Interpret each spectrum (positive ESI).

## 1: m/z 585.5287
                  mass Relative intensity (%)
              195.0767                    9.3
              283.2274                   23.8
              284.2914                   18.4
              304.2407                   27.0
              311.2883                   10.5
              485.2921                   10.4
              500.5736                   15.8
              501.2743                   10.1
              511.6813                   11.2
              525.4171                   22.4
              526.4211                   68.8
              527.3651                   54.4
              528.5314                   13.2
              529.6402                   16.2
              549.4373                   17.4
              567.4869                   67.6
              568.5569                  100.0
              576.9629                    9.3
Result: Composition C36H70N2NaO2+; not identified further. Another ion of the same compound would help confirm this. Much of the strong signal is not assigned to this ion. Retention 24.5 min.

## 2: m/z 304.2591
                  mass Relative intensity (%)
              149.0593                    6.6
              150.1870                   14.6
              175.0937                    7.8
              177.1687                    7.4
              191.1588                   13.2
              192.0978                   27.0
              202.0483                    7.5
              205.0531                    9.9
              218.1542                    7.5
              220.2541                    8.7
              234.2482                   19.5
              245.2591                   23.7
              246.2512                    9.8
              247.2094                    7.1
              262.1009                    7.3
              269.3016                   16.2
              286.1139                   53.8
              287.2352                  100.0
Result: Composition C18H35NNaO+; not identified further. Another ion of the same compound would help confirm this. Much of the strong signal is not assigned to this ion. Retention 24.2 min.

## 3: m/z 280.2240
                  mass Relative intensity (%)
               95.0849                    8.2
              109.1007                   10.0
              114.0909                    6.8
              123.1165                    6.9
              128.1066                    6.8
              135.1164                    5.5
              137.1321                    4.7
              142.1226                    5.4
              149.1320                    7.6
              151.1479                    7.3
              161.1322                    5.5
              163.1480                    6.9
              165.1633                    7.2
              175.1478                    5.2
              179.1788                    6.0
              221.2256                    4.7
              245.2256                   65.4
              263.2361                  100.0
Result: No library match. No confident formula. Fragments with one fitting formula: 142.1226 C8H16NO+, 128.1066 C7H14NO+, 114.0909 C6H12NO+. Retention 24.7 min.

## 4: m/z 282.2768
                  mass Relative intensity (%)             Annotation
               95.0850                    7.9               C7H11+
               97.1007                   12.5               C7H13+
              100.0753                    5.6             C5H10NO+
              109.1008                    6.5               C8H13+
              111.1164                    9.4               C8H15+
              114.0910                   10.4             C6H12NO+
              121.1009                    7.3               C9H13+
              123.1165                    4.9               C9H15+
              125.0957                    4.8              C8H13O+
              128.1067                    8.4             C7H14NO+
              135.1165                   11.4              C10H15+
              142.1224                    5.9             C8H16NO+
              149.1322                   10.4              C11H17+
              156.1380                    5.1             C9H18NO+
              163.1479                    7.1
              247.2414                   36.3 C18H31+ loss of H2O + NH3
              265.2521                   31.5 C18H33O+ loss of NH3
              282.2783                  100.0 C18H36NO+ (precursor)
Result: Tentatively the lipid FA 18:1 amide (C18H35NO, [M+H]+). Estimated probability 0.61. Retention 24.9 min.

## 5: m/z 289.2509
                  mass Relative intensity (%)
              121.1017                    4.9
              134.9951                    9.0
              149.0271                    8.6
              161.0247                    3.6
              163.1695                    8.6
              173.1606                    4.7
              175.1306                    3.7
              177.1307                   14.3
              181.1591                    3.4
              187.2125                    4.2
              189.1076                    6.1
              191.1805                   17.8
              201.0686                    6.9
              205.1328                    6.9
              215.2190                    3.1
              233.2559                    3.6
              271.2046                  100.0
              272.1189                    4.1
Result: Composition C20H33O+; not identified further. A better scan would help confirm this. Much of the strong signal is not assigned to this ion. Retention 24.1 min.

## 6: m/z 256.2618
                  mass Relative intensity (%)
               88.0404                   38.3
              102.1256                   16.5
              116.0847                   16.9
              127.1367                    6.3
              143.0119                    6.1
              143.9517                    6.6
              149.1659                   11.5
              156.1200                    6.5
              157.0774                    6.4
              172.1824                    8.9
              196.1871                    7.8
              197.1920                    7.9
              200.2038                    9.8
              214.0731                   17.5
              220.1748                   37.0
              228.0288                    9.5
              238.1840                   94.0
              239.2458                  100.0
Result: Tentative composition C16H34NO+. Much of the strong signal is not assigned to this ion. Retention 24.8 min.

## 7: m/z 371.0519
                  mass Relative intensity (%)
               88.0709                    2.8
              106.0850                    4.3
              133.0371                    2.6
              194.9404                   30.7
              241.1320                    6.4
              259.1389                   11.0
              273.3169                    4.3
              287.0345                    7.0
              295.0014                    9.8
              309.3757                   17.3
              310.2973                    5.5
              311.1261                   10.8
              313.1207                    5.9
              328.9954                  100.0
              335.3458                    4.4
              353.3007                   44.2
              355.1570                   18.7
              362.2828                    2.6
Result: Reads as metal adduct ion. A better scan would help confirm this. Estimated probability 0.76. Retention 24.2 min.

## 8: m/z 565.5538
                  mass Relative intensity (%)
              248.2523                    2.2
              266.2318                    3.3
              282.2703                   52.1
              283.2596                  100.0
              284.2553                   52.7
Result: Tentative composition C36H71N2O2+. What was isolated is the M+2 isotope of that ion. Retention 24.5 min.

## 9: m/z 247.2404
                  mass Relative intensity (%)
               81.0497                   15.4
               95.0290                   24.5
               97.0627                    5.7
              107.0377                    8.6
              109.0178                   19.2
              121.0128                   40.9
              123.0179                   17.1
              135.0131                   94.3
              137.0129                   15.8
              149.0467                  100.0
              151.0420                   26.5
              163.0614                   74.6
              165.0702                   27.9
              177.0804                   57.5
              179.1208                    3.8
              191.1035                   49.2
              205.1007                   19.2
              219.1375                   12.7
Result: Composition C18H31+; not identified further. A better scan would help confirm this. Much of the strong signal is not assigned to this ion. Retention 24.4 min.

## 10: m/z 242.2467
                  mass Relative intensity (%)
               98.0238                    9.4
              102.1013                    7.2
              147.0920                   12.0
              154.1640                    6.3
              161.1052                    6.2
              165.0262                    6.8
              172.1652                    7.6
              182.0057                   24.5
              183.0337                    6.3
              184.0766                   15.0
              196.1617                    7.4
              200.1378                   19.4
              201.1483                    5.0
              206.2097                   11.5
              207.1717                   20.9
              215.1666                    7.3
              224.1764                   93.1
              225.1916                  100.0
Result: Tentative composition C15H32NO+. A better scan would help confirm this. Much of the strong signal is not assigned to this ion. Retention 24.4 min.

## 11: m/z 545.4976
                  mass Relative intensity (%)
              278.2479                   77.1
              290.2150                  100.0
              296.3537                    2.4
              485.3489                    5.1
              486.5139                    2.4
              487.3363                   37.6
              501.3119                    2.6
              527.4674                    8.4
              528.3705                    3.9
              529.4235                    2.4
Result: Tentative composition C33H66N2NaO2+. Another ion of the same compound would help confirm this. Much of the strong signal is not assigned to this ion. Retention 24.0 min.

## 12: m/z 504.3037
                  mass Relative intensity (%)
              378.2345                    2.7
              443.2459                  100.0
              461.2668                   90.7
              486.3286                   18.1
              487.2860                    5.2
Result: Tentatively the lipid LPE 18:0 (C23H48NO7P, [M+Na]+). Much of the strong signal is not assigned to this ion. Retention 24.3 min.

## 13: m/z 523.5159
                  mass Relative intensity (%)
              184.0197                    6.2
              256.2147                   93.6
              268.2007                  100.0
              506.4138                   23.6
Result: Tentative composition C33H67N2O2+. A better scan would help confirm this. Much of the strong signal is not assigned to this ion. Retention 23.9 min.

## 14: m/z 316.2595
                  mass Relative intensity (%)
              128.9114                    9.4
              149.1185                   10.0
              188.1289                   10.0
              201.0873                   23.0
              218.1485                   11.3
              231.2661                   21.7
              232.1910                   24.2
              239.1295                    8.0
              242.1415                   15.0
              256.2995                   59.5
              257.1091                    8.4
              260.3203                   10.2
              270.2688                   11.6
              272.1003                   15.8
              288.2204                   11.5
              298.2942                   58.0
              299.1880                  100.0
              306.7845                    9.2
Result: Tentative composition C19H35NNaO+. Another ion of the same compound would help confirm this. Much of the strong signal is not assigned to this ion. Retention 24.1 min.

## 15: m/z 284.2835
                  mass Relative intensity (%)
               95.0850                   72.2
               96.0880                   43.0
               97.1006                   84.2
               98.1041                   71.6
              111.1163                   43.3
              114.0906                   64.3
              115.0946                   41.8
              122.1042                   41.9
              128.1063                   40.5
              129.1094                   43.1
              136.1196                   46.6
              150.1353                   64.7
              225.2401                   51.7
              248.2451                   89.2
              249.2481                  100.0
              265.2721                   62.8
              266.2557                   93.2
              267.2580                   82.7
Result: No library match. No confident formula. Neutral losses: NH3 to 267.2580, H2O + NH3 to 249.2481. Retention 24.5 min.

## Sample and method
Species: Homo sapiens
Acquired on: LTQ Orbitrap Velos
Preparation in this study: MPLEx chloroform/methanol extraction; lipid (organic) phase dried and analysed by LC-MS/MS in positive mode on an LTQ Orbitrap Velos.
Treatment: mock infection
Method: lipidomics, positive mode
Time: 24 hours
Material: Calu-3 2B4 cells
Data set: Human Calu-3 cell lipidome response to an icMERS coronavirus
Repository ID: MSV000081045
